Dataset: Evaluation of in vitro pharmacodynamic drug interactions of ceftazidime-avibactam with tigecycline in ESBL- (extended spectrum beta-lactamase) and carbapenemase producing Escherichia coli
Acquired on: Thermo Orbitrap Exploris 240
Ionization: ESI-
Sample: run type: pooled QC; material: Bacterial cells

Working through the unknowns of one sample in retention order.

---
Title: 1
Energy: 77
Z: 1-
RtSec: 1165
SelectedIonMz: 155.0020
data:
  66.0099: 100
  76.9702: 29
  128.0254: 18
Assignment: Best ion formula, uncertain: C3H7O5S-. A better scan would help confirm this.

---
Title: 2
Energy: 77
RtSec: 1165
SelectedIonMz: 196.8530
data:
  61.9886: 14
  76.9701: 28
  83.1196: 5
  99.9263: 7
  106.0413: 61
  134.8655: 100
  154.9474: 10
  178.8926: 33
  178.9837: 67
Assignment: Likely inorganic or metal-containing ion. Estimated probability 0.80. The spectrum may be mixed.

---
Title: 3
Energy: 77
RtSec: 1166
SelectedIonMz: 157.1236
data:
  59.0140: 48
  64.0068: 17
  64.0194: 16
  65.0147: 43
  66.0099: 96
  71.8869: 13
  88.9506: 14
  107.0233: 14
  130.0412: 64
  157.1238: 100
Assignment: Ion formula C9H17O2-; adduct and structure open. The spectrum may be mixed.
